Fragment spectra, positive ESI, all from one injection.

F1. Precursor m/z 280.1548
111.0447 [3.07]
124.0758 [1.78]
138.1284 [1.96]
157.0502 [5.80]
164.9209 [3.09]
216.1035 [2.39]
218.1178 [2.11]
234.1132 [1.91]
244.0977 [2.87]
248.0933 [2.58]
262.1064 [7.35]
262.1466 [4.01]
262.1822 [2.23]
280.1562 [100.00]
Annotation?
Ion formula probably C15H22NO4+. RT = 48 s.
Peaks:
- 111.0447 C6H7O2+ (loss of C9H15NO2)
- 124.0758 C7H10NO+ (loss of C8H12O3)
- 138.1284 C9H16N+ (loss of C6H6O4)
- 157.0502 C7H9O4+ (loss of C8H13N)
- 218.1178 C13H16NO2+ (loss of C2H6O2)
- 234.1132 C13H16NO3+ (loss of C2H6O)
- 280.1562 C15H22NO4+ precursor

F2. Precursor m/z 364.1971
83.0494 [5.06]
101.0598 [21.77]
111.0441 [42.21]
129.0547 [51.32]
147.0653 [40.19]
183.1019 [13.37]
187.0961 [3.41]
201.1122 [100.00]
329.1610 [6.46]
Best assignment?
Tentatively 6-[4-(5-carboxypentanoyloxy)butoxy]-6-oxohexanoic acid, O=C(O)CCCCC(=O)OCCCCOC(=O)CCCCC(=O)O or a related isomer (C16H26O8, [M+NH4]+). Likely class: Carboxylic acids and derivatives. RT = 49 s.
Ranked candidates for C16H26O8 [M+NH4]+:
- 6-[4-(5-carboxypentanoyloxy)butoxy]-6-oxohexanoic acid, O=C(O)CCCCC(=O)OCCCCOC(=O)CCCCC(=O)O 41%
- 6-[3-(5-carboxypentanoyloxy)butoxy]-6-oxohexanoic acid, CC(CCOC(=O)CCCCC(=O)O)OC(=O)CCCCC(=O)O 15%
- other 44%
Peaks:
- 83.0494 C5H7O+
- 101.0598 C5H9O2+
- 111.0441 C6H7O2+
- 129.0547 C6H9O3+
- 147.0653 C6H11O4+
- 183.1019 C10H15O3+ (loss of C6H15NO5)
- 201.1122 C10H17O4+ (loss of C6H13NO4)

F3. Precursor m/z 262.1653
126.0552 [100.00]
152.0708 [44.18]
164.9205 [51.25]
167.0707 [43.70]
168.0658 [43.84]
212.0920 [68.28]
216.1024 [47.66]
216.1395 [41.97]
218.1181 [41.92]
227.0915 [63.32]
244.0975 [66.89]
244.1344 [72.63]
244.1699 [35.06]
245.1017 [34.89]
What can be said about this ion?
Ion formula probably C12H24NO5+. A better scan would help confirm this. RT = 50 s

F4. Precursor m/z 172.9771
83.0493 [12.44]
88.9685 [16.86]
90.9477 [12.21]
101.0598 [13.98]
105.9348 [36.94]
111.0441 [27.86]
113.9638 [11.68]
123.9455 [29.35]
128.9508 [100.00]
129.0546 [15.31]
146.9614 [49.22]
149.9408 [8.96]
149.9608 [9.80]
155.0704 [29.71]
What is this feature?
Probably not a sample metabolite as such: iron adduct ion, FeC4H7NO3+. RT = 53 s

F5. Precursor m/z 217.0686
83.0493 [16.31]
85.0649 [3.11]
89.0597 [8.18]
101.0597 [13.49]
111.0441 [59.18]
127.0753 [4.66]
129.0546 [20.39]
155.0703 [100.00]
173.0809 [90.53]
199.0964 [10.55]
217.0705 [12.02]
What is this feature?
Composition C7H14NaO6+; not identified further. A better scan would help confirm this. RT = 53 s

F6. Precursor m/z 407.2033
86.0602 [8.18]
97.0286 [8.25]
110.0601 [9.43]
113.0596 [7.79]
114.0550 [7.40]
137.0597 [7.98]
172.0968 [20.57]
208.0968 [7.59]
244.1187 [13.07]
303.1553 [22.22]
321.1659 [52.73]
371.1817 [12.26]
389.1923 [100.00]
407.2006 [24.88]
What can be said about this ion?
Losses from the precursor: H2O to 389.1923, 2 H2O to 371.1817. Candidate ion formulas, none certain: C17H31N2O9+ 0.72. Top candidate: [M+H]+ of C17H30N2O9. Assuming C17H31N2O9+: fragment formulas: 389.1923 C17H29N2O8+, 371.1817 C17H27N2O7+, 321.1659 C13H25N2O7+, 303.1553 C13H23N2O6+, 244.1187 C11H18NO5+, 208.0968 C11H14NO3+, 172.0968 C8H14NO3+, 137.0597 C8H9O2+, 114.0550 C5H8NO2+, 113.0596 C6H9O2+, 110.0601 C6H8NO+, 97.0286 C5H5O2+, 86.0602 C4H8NO+. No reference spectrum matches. RT = 54 s

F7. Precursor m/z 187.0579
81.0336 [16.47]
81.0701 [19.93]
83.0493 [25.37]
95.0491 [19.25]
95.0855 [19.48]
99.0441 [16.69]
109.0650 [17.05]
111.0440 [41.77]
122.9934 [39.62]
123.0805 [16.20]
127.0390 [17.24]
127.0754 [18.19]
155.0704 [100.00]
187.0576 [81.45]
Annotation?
Composition C6H12NaO5+; not identified further. A better scan would help confirm this. RT = 55 s

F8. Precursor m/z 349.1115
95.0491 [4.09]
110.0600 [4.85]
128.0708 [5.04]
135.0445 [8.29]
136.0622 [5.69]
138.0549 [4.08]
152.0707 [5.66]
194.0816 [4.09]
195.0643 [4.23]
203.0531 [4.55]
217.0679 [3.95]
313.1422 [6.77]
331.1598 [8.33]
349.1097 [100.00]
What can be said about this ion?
Ion formula probably C12H22NaO10+. A better scan would help confirm this. RT = 55 s

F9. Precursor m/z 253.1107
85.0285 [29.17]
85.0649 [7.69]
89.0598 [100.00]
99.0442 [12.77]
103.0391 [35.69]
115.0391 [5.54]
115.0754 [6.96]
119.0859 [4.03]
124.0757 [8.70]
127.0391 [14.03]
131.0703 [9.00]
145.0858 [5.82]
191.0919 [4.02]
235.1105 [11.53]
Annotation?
By mass alone: 145.0858 C7H13O3+, 131.0703 C6H11O3+, 124.0757 C7H10NO+, 115.0754 C6H11O2+, 103.0391 C4H7O3+, 89.0598 C4H9O2+, 85.0649 C5H9O+. Often a marker: 89.0598 (polyethylene glycol unit); isomers are possible. Candidate ion formulas, none certain: C10H21O5S+ 0.27. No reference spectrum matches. RT = 56 s

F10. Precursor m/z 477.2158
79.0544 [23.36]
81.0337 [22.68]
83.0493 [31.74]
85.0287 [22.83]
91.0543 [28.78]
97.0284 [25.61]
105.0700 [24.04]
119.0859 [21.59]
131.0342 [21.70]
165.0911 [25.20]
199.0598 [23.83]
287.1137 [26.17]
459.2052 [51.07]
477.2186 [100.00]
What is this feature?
Losses from the precursor: H2O to 459.2052. By mass alone: 131.0342 C5H7O4+, 119.0859 C9H11+, 105.0700 C8H9+, 97.0284 C5H5O2+, 91.0543 C7H7+, 85.0287 C4H5O2+, 83.0493 C5H7O+, 81.0337 C5H5O+, 79.0544 C6H7+. Often a marker: 91.0543 (benzyl or tropylium); isomers are possible. Candidate ion formulas, none certain: C22H37O9S+ 0.26. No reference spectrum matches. RT = 57 s

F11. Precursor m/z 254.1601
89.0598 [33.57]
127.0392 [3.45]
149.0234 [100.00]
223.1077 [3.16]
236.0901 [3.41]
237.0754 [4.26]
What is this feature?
Composition C10H24NO6+; not identified further. A better scan would help confirm this. RT = 57 s

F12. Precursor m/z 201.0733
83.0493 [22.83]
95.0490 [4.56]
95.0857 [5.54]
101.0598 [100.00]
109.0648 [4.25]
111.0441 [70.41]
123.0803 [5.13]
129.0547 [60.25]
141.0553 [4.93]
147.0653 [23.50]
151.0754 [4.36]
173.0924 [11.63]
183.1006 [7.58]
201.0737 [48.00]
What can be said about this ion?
C7H14NaO5+; most likely C7H14O5 as [M+Na]+. No structure assigned. A better scan would help confirm this. RT = 57 s.
Peaks:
- 83.0493 C5H7O+ (loss of C2H7NaO4)
- 95.0490 C6H7O+ (loss of CH7NaO4)
- 101.0598 C5H9O2+ (loss of C2H5NaO3)
- 109.0648 C7H9O+ (loss of H5NaO4)
- 111.0441 C6H7O2+ (loss of CH7NaO3)
- 129.0547 C6H9O3+ (loss of CH5NaO2)
- 141.0553 C7H9O3+ (loss of H5NaO2)
- 147.0653 C6H11O4+ (loss of CH3NaO)
- 201.0737 C7H14NaO5+ precursor

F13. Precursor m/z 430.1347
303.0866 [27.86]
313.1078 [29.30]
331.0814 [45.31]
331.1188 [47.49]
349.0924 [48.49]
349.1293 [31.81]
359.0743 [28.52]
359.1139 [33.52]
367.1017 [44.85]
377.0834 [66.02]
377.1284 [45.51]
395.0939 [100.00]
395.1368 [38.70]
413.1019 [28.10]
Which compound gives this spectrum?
C18H24NO11+; most likely C18H20O11 as [M+NH4]+. No structure assigned. RT = 60 s.
Peaks:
- 303.0866 C16H15O6+ (loss of C2H9NO5)
- 331.0814 C17H15O7+ (loss of CH9NO4)
- 349.0924 C17H17O8+ (loss of CH7NO3)
- 367.1017 C17H19O9+ (loss of CH5NO2)

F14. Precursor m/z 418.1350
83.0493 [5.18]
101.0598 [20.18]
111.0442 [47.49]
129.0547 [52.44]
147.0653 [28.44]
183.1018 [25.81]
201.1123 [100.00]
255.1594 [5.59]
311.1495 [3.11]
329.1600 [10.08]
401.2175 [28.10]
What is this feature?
Ion formula probably C17H24NO11+. RT = 63 s.
Peaks:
- 83.0493 C5H7O+
- 101.0598 C5H9O2+
- 111.0442 C6H7O2+
- 129.0547 C6H9O3+
- 147.0653 C6H11O4+
- 183.1018 C10H15O3+
- 201.1123 C10H17O4+
- 255.1594 C14H23O4+ (loss of C3HNO7)

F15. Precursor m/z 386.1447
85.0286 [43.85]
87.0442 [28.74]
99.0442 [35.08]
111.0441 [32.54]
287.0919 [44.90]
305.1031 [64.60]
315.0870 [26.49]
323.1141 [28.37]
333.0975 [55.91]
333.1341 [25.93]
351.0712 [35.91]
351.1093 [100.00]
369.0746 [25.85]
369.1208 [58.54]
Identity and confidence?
C17H24NO9+; most likely C17H20O9 as [M+NH4]+. No structure assigned. RT = 69 s.
Peaks:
- 85.0286 C4H5O2+
- 87.0442 C4H7O2+
- 99.0442 C5H7O2+
- 111.0441 C6H7O2+
- 287.0919 C16H15O5+ (loss of CH9NO4)
- 305.1031 C16H17O6+ (loss of CH7NO3)
- 315.0870 C17H15O6+ (loss of H9NO3)
- 333.0975 C17H17O7+ (loss of 2 H2O + NH3)

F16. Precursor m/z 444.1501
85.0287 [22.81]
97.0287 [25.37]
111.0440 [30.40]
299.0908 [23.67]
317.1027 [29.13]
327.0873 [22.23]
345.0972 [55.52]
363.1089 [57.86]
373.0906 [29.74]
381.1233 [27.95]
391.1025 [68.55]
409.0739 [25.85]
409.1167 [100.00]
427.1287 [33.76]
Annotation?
C19H26NO11+; most likely C19H22O11 as [M+NH4]+. No structure assigned. RT = 70 s.
Peaks:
- 85.0287 C4H5O2+
- 97.0287 C5H5O2+
- 111.0440 C6H7O2+
- 299.0908 C17H15O5+ (loss of C2H11NO6)
- 317.1027 C17H17O6+ (loss of C2H9NO5)
- 327.0873 C18H15O6+ (loss of CH11NO5)
- 345.0972 C18H17O7+ (loss of CH9NO4)
- 363.1089 C18H19O8+ (loss of CH7NO3)
- 391.1025 C19H19O9+ (loss of 2 H2O + NH3)

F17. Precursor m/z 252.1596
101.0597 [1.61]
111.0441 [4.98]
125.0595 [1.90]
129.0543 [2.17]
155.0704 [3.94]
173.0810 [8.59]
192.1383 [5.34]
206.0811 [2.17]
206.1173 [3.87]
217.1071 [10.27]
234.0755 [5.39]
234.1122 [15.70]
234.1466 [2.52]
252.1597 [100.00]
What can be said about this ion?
Ion formula probably C14H22NO3+. A better scan would help confirm this. RT = 72 s

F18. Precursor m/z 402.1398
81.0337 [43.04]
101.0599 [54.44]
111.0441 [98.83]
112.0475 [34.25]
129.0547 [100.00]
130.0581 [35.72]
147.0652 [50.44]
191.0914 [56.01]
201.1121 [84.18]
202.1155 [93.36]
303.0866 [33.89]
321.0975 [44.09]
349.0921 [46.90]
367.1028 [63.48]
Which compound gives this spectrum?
C17H24NO10+; most likely C17H20O10 as [M+NH4]+. No structure assigned. RT = 75 s.
Peaks:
- 81.0337 C5H5O+
- 101.0599 C5H9O2+
- 111.0441 C6H7O2+
- 129.0547 C6H9O3+
- 147.0652 C6H11O4+
- 191.0914 C8H15O5+
- 201.1121 C10H17O4+
- 303.0866 C16H15O6+ (loss of CH9NO4)
- 321.0975 C16H17O7+ (loss of CH7NO3)
- 349.0921 C17H17O8+ (loss of 2 H2O + NH3)
- 367.1028 C17H19O9+ (loss of H2O + NH3)

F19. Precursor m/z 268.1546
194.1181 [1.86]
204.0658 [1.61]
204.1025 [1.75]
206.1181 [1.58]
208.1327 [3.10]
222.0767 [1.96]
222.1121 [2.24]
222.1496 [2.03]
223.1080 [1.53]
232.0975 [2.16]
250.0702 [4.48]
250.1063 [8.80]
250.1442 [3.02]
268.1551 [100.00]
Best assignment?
C14H22NO4+; most likely C14H21NO4 as [M+H]+. No structure assigned. RT = 76 s.
Peaks:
- 194.1181 C11H16NO2+ (loss of C3H6O2)
- 204.1025 C12H14NO2+ (loss of C2H8O2)
- 206.1181 C12H16NO2+ (loss of C2H6O2)
- 208.1327 C12H18NO2+ (loss of C2H4O2)
- 222.1121 C12H16NO3+ (loss of C2H6O)
- 222.1496 C13H20NO2+ (loss of CH2O2)
- 250.1442 C14H20NO3+ (loss of H2O)
- 268.1551 C14H22NO4+ precursor

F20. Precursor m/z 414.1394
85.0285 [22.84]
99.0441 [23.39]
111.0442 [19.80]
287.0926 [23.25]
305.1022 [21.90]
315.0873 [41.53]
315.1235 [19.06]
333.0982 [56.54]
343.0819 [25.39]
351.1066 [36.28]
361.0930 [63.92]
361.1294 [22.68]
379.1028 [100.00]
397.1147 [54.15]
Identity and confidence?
C18H24NO10+; most likely C18H20O10 as [M+NH4]+. No structure assigned. RT = 76 s.
Peaks:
- 85.0285 C4H5O2+
- 99.0441 C5H7O2+
- 111.0442 C6H7O2+
- 287.0926 C16H15O5+ (loss of C2H9NO5)
- 305.1022 C16H17O6+ (loss of C2H7NO4)
- 315.0873 C17H15O6+ (loss of CH9NO4)
- 333.0982 C17H17O7+ (loss of CH7NO3)
- 343.0819 C18H15O7+ (loss of H9NO3)
- 361.0930 C18H17O8+ (loss of 2 H2O + NH3)
- 379.1028 C18H19O9+ (loss of H2O + NH3)

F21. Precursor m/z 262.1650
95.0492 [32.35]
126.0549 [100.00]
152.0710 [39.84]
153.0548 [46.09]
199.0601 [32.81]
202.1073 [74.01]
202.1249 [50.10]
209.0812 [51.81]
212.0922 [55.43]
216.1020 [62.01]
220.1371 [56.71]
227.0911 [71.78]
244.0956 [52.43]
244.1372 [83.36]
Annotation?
Composition C12H24NO5+; not identified further. A better scan would help confirm this. RT = 78 s

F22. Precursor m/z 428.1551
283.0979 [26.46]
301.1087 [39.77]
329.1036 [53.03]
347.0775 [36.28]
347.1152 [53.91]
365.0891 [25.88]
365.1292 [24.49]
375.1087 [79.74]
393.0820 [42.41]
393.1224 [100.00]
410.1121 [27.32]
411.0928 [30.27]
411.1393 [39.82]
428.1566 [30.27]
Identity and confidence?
Composition C19H26NO10+; not identified further. A better scan would help confirm this. RT = 79 s

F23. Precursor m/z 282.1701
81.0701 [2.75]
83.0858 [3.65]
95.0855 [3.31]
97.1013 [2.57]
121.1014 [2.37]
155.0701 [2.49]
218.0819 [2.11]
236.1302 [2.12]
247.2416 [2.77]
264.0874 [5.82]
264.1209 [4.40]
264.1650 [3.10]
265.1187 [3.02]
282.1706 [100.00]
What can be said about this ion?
Ion formula probably C15H24NO4+. RT = 79 s.
Peaks:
- 81.0701 C6H9+
- 83.0858 C6H11+ (loss of C9H13NO4)
- 95.0855 C7H11+ (loss of C8H13NO4)
- 97.1013 C7H13+ (loss of C8H11NO4)
- 121.1014 C9H13+ (loss of C6H11NO4)
- 155.0701 C8H11O3+ (loss of C7H13NO)
- 282.1706 C15H24NO4+ precursor

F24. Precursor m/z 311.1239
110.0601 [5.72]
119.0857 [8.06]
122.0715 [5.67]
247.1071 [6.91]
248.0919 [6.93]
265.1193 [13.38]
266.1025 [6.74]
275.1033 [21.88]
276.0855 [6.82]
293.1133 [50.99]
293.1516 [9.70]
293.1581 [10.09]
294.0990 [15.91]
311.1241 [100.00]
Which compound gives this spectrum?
C14H19N2O6+; most likely C14H18N2O6 as [M+H]+. No structure assigned. RT = 81 s.
Peaks:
- 110.0601 C6H8NO+
- 119.0857 C9H11+ (loss of C5H8N2O6)
- 247.1071 C13H15N2O3+ (loss of CH2O2 + H2O)
- 248.0919 C13H14NO4+ (loss of CH5NO2)
- 265.1193 C13H17N2O4+ (loss of CH2O2)
- 266.1025 C13H16NO5+ (loss of CH3NO)
- 275.1033 C14H15N2O4+ (loss of 2 H2O)
- 293.1133 C14H17N2O5+ (loss of H2O)
- 311.1241 C14H19N2O6+ precursor

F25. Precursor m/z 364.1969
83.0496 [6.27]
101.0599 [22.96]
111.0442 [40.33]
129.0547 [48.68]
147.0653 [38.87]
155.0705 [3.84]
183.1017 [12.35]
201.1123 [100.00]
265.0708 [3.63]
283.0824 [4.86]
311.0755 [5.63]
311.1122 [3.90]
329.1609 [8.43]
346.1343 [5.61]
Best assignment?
Tentatively 6-[4-(5-carboxypentanoyloxy)butoxy]-6-oxohexanoic acid, O=C(O)CCCCC(=O)OCCCCOC(=O)CCCCC(=O)O or a related isomer (C16H26O8, [M+NH4]+). RT = 82 s.
Ranked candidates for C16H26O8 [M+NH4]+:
- 6-[4-(5-carboxypentanoyloxy)butoxy]-6-oxohexanoic acid, O=C(O)CCCCC(=O)OCCCCOC(=O)CCCCC(=O)O 40%
- 6-[3-(5-carboxypentanoyloxy)butoxy]-6-oxohexanoic acid, CC(CCOC(=O)CCCCC(=O)O)OC(=O)CCCCC(=O)O 15%
- other 45%
Peaks:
- 83.0496 C5H7O+
- 101.0599 C5H9O2+
- 111.0442 C6H7O2+
- 129.0547 C6H9O3+
- 147.0653 C6H11O4+
- 183.1017 C10H15O3+ (loss of C6H15NO5)
- 201.1123 C10H17O4+ (loss of C6H13NO4)

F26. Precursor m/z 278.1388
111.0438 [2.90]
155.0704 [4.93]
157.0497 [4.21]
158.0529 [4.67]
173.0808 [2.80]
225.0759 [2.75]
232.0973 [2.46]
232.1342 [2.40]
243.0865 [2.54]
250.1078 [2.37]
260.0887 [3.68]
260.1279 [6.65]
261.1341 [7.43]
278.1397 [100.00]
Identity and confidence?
Ion formula probably C15H20NO4+. RT = 85 s.
Peaks:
- 111.0438 C6H7O2+ (loss of C9H13NO2)
- 155.0704 C8H11O3+ (loss of C7H9NO)
- 157.0497 C7H9O4+ (loss of C8H11N)
- 173.0808 C8H13O4+ (loss of C7H7N)
- 232.0973 C13H14NO3+ (loss of C2H6O)
- 232.1342 C14H18NO2+ (loss of CH2O2)
- 250.1078 C13H16NO4+ (loss of C2H4)
- 260.1279 C15H18NO3+ (loss of H2O)
- 278.1397 C15H20NO4+ precursor

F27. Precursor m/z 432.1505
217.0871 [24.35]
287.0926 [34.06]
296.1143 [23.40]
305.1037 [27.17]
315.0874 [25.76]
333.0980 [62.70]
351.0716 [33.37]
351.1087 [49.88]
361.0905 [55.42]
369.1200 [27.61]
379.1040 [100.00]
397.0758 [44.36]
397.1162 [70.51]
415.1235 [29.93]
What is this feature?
C18H26NO11+; most likely C18H22O11 as [M+NH4]+. No structure assigned. RT = 85 s.
Peaks:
- 217.0871 C13H13O3+
- 287.0926 C16H15O5+ (loss of C2H11NO6)
- 315.0874 C17H15O6+ (loss of CH11NO5)
- 333.0980 C17H17O7+ (loss of CH9NO4)
- 351.0716 C16H15O9+ (loss of C2H11NO2)
- 351.1087 C17H19O8+ (loss of CH7NO3)
- 415.1235 C18H23O11+ (loss of NH3)

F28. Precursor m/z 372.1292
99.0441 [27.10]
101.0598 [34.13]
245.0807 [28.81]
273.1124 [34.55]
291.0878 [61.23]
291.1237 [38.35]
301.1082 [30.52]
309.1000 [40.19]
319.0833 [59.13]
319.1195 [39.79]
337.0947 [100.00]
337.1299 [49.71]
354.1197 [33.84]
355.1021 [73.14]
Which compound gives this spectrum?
Composition C16H22NO9+; not identified further. RT = 86 s

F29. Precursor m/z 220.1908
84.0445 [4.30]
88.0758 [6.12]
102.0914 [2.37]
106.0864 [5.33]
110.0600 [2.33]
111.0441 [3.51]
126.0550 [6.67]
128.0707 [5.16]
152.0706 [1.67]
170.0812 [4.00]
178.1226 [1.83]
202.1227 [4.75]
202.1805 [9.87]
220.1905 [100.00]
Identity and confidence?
Composition C11H26NO3+; not identified further. RT = 87 s

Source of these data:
Source given for the study: environmental samples
Mass spectrometer: Q Exactive
Study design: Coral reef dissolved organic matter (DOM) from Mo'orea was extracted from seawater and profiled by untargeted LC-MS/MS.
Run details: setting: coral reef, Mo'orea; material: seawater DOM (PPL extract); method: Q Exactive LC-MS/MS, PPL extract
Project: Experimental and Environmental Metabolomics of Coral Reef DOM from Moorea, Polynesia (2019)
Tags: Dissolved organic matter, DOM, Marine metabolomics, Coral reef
